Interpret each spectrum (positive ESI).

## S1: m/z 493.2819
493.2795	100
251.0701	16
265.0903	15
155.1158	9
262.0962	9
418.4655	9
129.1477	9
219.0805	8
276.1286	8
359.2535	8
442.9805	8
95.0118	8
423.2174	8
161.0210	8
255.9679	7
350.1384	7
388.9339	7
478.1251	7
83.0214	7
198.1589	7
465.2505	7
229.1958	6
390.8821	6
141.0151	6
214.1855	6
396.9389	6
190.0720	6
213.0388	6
Composition C28H37N4O4+; not identified further. A better scan would help confirm this. It comes off at 2.5 min.

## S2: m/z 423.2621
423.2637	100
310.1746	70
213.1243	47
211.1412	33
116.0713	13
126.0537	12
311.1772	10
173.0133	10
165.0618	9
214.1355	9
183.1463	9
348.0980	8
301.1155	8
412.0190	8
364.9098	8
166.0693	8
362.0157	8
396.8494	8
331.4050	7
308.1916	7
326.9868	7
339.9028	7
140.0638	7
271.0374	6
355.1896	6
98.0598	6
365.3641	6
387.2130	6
Best ion formula, uncertain: C21H35N4O5+. It comes off at 1.9 min.
Peak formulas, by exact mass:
  m/z 423.2637 precursor
  m/z 310.1746 C15H24N3O4+
  m/z 213.1243 C10H17N2O3+
  m/z 211.1412 C6H19N4O4+
  m/z 116.0713 C5H10NO2+
  m/z 98.0598 C5H8NO+
Structure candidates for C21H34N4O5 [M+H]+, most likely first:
  CCC(C)C(N)C(=O)N1CCCC1C(=O)N1CCCC1C(=O)N1CCCC1C(=O)O (in silico) (11%)
  something else (89%)

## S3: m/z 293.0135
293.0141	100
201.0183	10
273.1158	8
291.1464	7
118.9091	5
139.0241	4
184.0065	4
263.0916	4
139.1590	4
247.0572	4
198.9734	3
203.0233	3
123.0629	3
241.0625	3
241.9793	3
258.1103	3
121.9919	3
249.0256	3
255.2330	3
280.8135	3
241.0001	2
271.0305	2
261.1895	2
Best ion formula, uncertain: C9H10N4NaO2S2+. A better scan would help confirm this. It comes off at 2.2 min.

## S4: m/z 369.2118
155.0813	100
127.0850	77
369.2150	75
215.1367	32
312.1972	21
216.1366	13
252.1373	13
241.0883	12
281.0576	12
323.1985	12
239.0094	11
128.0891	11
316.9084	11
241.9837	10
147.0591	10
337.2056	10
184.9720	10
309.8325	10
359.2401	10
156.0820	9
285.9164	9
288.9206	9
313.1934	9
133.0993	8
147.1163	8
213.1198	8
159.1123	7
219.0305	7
Best ion formula, uncertain: C17H29N4O5+. A better scan would help confirm this. It comes off at 1.2 min.

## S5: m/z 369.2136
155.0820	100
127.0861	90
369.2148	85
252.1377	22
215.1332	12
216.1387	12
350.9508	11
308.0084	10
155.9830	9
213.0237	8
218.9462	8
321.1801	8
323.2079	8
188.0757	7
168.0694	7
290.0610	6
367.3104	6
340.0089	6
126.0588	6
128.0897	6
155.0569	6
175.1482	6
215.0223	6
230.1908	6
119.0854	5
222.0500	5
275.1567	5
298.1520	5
C17H29N4O5+; most likely C17H28N4O5 as [M+H]+. No structure assigned. It comes off at 1.2 min.
Peak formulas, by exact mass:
  m/z 369.2148 precursor
  m/z 323.2079 C16H27N4O3+
  m/z 230.1908 C16H24N+
  m/z 216.1387 C14H18NO+
  m/z 175.1482 C13H19+
  m/z 155.0820 C7H11N2O2+
  m/z 155.0569 C5H7N4O2+
  m/z 127.0861 C6H11N2O+
  m/z 119.0854 C9H11+
Structure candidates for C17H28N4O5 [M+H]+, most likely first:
  CC(C)C(NC(=O)C1CCCN1C(=O)C1CCCN1C(=O)CN)C(=O)O (in silico) (11%)
  CCCC(NC(=O)C1CCCN1C(=O)C1CCCN1C(=O)CN)C(=O)O (in silico) (6%)
  something else (83%)

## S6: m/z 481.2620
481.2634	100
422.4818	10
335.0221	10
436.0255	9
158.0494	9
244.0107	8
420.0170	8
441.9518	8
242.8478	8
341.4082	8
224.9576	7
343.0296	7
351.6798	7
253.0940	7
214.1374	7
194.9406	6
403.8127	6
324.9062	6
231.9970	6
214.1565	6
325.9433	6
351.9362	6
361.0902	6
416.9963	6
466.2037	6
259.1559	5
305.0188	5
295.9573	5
Composition C20H42NaO11+; not identified further. Another ion of the same compound would help confirm this. It comes off at 2.6 min.

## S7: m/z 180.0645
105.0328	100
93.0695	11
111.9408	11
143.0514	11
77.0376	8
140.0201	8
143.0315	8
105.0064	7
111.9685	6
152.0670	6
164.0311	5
Composition C9H10NO3+; not identified further. Likely class: Benzene and substituted derivatives. A better scan would help confirm this. It comes off at 1.5 min.
Peak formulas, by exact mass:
  m/z 105.0328 C7H5O+
  m/z 93.0695 C7H9+
  m/z 77.0376 C6H5+

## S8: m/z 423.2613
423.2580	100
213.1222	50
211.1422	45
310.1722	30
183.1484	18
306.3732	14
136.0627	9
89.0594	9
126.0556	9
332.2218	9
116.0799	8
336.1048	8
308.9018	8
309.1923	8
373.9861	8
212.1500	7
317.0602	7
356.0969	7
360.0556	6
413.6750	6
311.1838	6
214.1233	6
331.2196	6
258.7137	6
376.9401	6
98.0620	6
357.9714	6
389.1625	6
Best ion formula, uncertain: C21H35N4O5+. It comes off at 1.9 min.

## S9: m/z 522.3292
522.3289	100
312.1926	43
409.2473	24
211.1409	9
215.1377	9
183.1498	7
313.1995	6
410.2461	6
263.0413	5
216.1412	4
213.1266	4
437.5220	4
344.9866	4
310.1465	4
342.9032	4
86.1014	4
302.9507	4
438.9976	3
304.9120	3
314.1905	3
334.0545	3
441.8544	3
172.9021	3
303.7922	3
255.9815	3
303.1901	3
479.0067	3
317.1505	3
C26H44N5O6+; most likely C26H43N5O6 as [M+H]+. No structure assigned. Likely class: Polypeptides. A better scan would help confirm this. It comes off at 2.5 min.
Peak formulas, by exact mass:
  m/z 522.3289 precursor
  m/z 410.2461 C24H32N3O3+
  m/z 317.1505 C17H21N2O4+
  m/z 314.1905 C23H24N+
  m/z 312.1926 C15H26N3O4+
  m/z 263.0413 C10H7N4O5+
  m/z 213.1266 C15H17O+
  m/z 211.1409 C6H19N4O4+
  m/z 183.1498 C10H19N2O+
Structure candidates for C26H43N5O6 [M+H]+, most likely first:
  CCC(C)C(N)C(=O)N1CCCC1C(=O)N1CCCC1C(=O)N1CCCC1C(=O)NC(C(=O)O)C(C)C (in silico) (8%)
  CC(C)CC(N)C(=O)N1CCCC1C(=O)N1CCCC1C(=O)N1CCCC1C(=O)NC(C(=O)O)C(C)C (in silico) (7%)
  something else (85%)

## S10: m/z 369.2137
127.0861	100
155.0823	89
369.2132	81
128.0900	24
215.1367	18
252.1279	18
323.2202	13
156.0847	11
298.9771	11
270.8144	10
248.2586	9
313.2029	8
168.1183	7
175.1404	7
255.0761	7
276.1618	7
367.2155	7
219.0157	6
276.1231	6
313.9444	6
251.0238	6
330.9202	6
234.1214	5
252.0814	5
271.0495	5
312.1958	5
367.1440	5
C17H29N4O5+; most likely C17H28N4O5 as [M+H]+. No structure assigned. A better scan would help confirm this. It comes off at 1.2 min.
Peak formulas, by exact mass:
  m/z 369.2132 precursor
  m/z 276.1618 C16H22NO3+
  m/z 276.1231 C15H18NO4+
  m/z 155.0823 C7H11N2O2+
  m/z 127.0861 C6H11N2O+
Structure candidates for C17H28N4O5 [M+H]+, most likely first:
  CC(C)C(NC(=O)C1CCCN1C(=O)C1CCCN1C(=O)CN)C(=O)O (in silico) (8%)
  CCCC(NC(=O)C1CCCN1C(=O)C1CCCN1C(=O)CN)C(=O)O (in silico) (4%)
  something else (88%)

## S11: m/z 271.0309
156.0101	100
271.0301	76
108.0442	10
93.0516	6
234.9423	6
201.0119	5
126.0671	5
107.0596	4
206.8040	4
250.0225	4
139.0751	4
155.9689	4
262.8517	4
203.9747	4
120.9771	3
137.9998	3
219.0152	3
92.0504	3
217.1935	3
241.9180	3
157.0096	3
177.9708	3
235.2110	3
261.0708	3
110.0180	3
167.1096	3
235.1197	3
Likely sulfamethizole, Cc1nnc(NS(=O)(=O)c2ccc(N)cc2)s1 (C9H10N4O2S2, [M+H]+). Likely class: Benzene and substituted derivatives. It comes off at 2.2 min.
Peak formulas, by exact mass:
  m/z 271.0301 precursor
  m/z 155.9689 C4H2N3S2+
  m/z 126.0671 C5H8N3O+
  m/z 108.0442 C6H6NO+
  m/z 107.0596 C6H7N2+
Structure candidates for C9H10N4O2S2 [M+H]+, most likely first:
  sulfamethizole, Cc1nnc(NS(=O)(=O)c2ccc(N)cc2)s1 (90%)
  something else (10%)

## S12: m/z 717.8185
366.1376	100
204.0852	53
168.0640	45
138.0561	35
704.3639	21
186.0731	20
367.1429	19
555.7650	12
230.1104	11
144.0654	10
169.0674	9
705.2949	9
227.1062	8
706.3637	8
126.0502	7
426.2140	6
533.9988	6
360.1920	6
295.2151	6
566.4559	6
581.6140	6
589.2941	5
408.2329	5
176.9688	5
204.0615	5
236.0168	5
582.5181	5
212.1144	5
Precursor loses C6H10O5 to 555.7650. By mass alone: 144.0654 C6H10NO3+, 138.0561 C7H8NO2+. It comes off at 2.0 min.

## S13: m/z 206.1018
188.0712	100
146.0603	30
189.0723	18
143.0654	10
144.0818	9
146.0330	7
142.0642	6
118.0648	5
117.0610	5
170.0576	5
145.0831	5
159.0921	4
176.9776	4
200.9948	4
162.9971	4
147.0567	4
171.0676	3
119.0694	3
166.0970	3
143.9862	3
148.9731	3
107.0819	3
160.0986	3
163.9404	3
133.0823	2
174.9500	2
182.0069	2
By mass alone: 144.0818 C10H10N+. It comes off at 0.9 min.

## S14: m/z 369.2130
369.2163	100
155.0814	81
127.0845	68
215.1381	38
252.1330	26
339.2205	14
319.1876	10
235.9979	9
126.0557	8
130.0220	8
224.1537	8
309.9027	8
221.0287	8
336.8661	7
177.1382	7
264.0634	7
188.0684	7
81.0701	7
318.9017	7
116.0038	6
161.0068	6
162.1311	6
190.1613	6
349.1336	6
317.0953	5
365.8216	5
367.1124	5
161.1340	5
C17H29N4O5+; most likely C17H28N4O5 as [M+H]+. No structure assigned. It comes off at 1.2 min.
Peak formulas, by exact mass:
  m/z 369.2163 precursor
  m/z 252.1330 C12H18N3O3+
  m/z 215.1381 C10H19N2O3+
  m/z 177.1382 C11H17N2+
  m/z 155.0814 C7H11N2O2+
  m/z 126.0557 C6H8NO2+
  m/z 81.0701 C6H9+
Structure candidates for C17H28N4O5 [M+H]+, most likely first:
  CC(C)C(NC(=O)C1CCCN1C(=O)C1CCCN1C(=O)CN)C(=O)O (in silico) (9%)
  CCCC(NC(=O)C1CCCN1C(=O)C1CCCN1C(=O)CN)C(=O)O (in silico) (5%)
  something else (86%)

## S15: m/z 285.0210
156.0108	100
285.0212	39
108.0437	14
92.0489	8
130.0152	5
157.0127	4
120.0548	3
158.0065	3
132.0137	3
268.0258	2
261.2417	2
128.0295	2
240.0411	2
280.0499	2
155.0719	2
Likely Sulfachloropyridazine, Nc1ccc(S(=O)(=O)Nc2ccc(Cl)nn2)cc1 (C10H9ClN4O2S, [M+H]+). Likely class: Benzene and substituted derivatives. It comes off at 2.6 min.
Peak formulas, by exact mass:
  m/z 285.0212 precursor
  m/z 156.0108 C6H6NO2S+ from *S(=O)(=O)c1ccc(N)cc1
  m/z 108.0437 C6H6NO+
  m/z 92.0489 C6H6N+ from *c1ccc(N)cc1
Structure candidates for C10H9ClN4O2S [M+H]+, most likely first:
  Sulfachloropyridazine, Nc1ccc(S(=O)(=O)Nc2ccc(Cl)nn2)cc1 (88%)
  Sulfaclozine, Nc1ccc(S(=O)(=O)Nc2cncc(Cl)n2)cc1 (4%)
  something else (8%)

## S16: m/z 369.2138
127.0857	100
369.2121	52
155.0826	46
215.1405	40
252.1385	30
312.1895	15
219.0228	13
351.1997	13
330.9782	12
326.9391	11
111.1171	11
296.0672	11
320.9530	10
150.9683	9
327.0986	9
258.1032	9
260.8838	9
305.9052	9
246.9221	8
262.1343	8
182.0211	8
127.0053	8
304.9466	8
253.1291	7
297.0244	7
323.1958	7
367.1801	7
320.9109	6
Best ion formula, uncertain: C17H29N4O5+. It comes off at 1.2 min.
Peak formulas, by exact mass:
  m/z 369.2121 precursor
  m/z 312.1895 C15H26N3O4+
  m/z 253.1291 C11H17N4O3+
  m/z 215.1405 C10H19N2O3+
  m/z 155.0826 C7H11N2O2+
  m/z 127.0857 C6H11N2O+
  m/z 111.1171 C8H15+
Structure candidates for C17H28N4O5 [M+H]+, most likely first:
  CCCC(NC(=O)C1CCCN1C(=O)C1CCCN1C(=O)CN)C(=O)O (in silico) (9%)
  CC(C)C(NC(=O)C1CCCN1C(=O)C1CCCN1C(=O)CN)C(=O)O (in silico) (3%)
  something else (88%)

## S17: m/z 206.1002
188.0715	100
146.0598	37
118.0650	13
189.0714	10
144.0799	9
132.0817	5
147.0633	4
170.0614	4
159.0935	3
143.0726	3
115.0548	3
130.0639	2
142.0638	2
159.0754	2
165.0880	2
By mass alone: 132.0817 C9H10N+, 118.0650 C8H8N+. It comes off at 0.9 min.

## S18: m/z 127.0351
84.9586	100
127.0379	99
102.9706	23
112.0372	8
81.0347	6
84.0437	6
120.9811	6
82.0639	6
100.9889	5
Likely inorganic or metal-containing ion. It comes off at 1.5 min.

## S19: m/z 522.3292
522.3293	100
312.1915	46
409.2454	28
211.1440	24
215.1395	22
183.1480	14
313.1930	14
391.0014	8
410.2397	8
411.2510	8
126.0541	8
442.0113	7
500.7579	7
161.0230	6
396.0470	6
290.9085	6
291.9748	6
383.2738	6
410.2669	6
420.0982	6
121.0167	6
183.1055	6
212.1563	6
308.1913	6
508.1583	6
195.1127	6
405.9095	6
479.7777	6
C26H44N5O6+; most likely C26H43N5O6 as [M+H]+. No structure assigned. Likely class: Polypeptides. A better scan would help confirm this. It comes off at 2.5 min.
Peak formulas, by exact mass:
  m/z 522.3293 precursor
  m/z 410.2669 C21H36N3O5+
  m/z 410.2397 C19H32N5O5+
  m/z 409.2454 C20H33N4O5+
  m/z 312.1915 C15H26N3O4+
  m/z 308.1913 C11H26N5O5+
  m/z 215.1395 C10H19N2O3+
  m/z 211.1440 C11H19N2O2+
  m/z 195.1127 C10H15N2O2+
  m/z 161.0230 C9H5O3+
  m/z 126.0541 C6H8NO2+
Structure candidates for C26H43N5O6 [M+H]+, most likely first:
  CCC(C)C(N)C(=O)N1CCCC1C(=O)N1CCCC1C(=O)N1CCCC1C(=O)NC(C(=O)O)C(C)C (in silico) (8%)
  CC(C)CC(N)C(=O)N1CCCC1C(=O)N1CCCC1C(=O)N1CCCC1C(=O)NC(C(=O)O)C(C)C (in silico) (7%)
  something else (85%)

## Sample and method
Organism: Homo sapiens
Acquired on: impact
Preparation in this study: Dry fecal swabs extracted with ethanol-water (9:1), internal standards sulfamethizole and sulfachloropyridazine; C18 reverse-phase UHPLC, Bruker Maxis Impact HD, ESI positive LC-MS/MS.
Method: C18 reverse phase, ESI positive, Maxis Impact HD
Time: day 0
Material: feces
Clinical group: healthy
Extract: ethanol-water (9:1)
Data set: Malawi Legume Study
Repository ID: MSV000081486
